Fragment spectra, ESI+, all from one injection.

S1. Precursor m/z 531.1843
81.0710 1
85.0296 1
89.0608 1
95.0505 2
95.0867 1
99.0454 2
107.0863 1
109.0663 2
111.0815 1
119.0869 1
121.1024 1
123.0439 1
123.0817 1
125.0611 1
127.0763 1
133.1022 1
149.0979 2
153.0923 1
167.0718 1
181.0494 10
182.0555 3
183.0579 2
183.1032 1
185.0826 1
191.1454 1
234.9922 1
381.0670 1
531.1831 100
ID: The ion is C25H32NaO11+. This ion alone may not settle the call. RT 176 s.

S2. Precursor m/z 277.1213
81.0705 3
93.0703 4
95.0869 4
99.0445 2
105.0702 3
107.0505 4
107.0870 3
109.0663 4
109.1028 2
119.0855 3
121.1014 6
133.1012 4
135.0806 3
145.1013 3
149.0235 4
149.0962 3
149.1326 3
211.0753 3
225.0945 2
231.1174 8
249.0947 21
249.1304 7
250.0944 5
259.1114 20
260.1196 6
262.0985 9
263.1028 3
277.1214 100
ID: The ion is C19H17O2+. RT 206 s.

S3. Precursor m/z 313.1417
81.0704 7 C6H9+
93.0703 3
95.0860 6 C7H11+
99.0807 4
107.0505 3
107.0857 4 C8H11+
109.0651 3
109.1015 4
121.1013 4
125.0961 5
149.0596 11 C9H9O2+
199.0755 7 C13H11O2+
225.0544 9 C14H9O3+ (C5H12O lost)
225.0941 5
227.0710 4 C14H11O3+ (C5H10O lost)
241.0854 7 C15H13O3+ (C4H8O lost)
253.1215 3
283.0961 5 C17H15O4+ (C2H6 lost)
295.1012 6
295.1324 100 C19H19O3+ (H2O lost)
296.1357 26
ID: Likely formula C19H20O4 ([M+H]+, ion C19H21O4+). RT 236 s.

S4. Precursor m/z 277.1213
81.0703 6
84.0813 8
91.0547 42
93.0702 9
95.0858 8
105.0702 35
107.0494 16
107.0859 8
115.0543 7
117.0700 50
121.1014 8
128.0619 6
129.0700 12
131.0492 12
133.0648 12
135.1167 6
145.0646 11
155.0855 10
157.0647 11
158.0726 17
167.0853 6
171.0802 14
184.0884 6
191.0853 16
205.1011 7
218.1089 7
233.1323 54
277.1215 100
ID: Mass differences fit CO2 to 233.1323. By mass alone: 155.0855 C12H11+, 135.1167 C10H15+, 129.0700 C10H9+, 121.1014 C9H13+, 117.0700 C9H9+, 115.0543 C9H7+, 107.0859 C8H11+, 107.0494 C7H7O+, 105.0702 C8H9+, 95.0858 C7H11+, 93.0702 C7H9+, 91.0547 C7H7+, 84.0813 C5H10N+, 81.0703 C6H9+. Ranked ion formulas (unconfirmed): C11H21N2O4S+ (82% of fragment height). RT 243 s.

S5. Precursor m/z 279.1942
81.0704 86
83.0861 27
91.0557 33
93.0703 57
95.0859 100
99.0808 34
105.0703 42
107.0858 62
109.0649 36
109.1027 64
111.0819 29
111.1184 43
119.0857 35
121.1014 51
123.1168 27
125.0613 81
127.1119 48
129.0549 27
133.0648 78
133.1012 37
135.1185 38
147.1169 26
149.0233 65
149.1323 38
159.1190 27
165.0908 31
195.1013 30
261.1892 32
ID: By mass alone: 149.1323 C11H17+, 147.1169 C11H15+, 133.1012 C10H13+, 129.0549 C6H9O3+, 127.1119 C8H15O+, 123.1168 C9H15+, 121.1014 C9H13+, 119.0857 C9H11+, 109.0649 C7H9O+, 107.0858 C8H11+, 105.0703 C8H9+, 99.0808 C6H11O+, 95.0859 C7H11+, 93.0703 C7H9+, 83.0861 C6H11+, 81.0704 C6H9+. RT 278 s.

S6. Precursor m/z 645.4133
81.0713 75
83.0861 41 C6H11+
89.0602 99
93.0713 61
95.0496 34 C6H7O+
95.0870 92
97.0653 32 C6H9O+
97.1017 56 C7H13+
105.0714 39
107.0859 93 C8H11+
109.0650 35 C7H9O+
109.1027 100
119.0857 51 C9H11+
121.1028 61
123.1170 46 C9H15+
125.0962 87
133.0861 57
133.1012 45 C10H13+
135.0806 39 C9H11O+
135.1169 42 C10H15+
145.1011 43 C11H13+
147.1187 42
149.0962 38 C10H13O+
151.1118 33 C10H15O+
159.1190 37
163.1115 45 C11H15O+
189.1147 47
227.1311 64
ID: Ion formula probably C39H58NaO6+. This ion alone may not settle the call. RT 314 s.

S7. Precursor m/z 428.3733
81.0704 7 C6H9+
83.0860 7 C6H11+
89.0601 11
93.0702 3
95.0859 8 C7H11+
97.1015 5 C7H13+
107.0857 4
109.1014 5 C8H13+
121.1012 4 C9H13+
125.0961 4
133.0858 4
151.0760 3
151.0963 10 C6H15O4+
179.0701 5
197.0807 4
225.0755 13
309.2783 100 C20H37O2+
310.2816 26
324.3253 5 C21H42NO+
333.2993 9 C19H41O4+ (C6H9N lost)
428.3727 32 C25H50NO4+ (precursor)
ID: Ion formula probably C25H50NO4+. RT 337 s.

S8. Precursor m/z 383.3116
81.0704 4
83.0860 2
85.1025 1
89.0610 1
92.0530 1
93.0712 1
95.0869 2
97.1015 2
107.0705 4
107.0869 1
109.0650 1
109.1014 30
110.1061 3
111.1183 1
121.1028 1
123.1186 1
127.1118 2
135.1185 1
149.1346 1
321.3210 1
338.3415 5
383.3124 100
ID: By mass alone: 127.1118 C8H15O+, 109.1014 C8H13+, 107.0705 C4H11O3+, 97.1015 C7H13+, 83.0860 C6H11+, 81.0704 C6H9+. RT 356 s.

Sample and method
Listed for the study as a whole: Homo sapiens, environmental samples
Mass spectrometer: Orbitrap (Q-Exactive)
Preparation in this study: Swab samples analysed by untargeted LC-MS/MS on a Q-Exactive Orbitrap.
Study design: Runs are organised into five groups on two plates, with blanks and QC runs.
This injection: material: swab
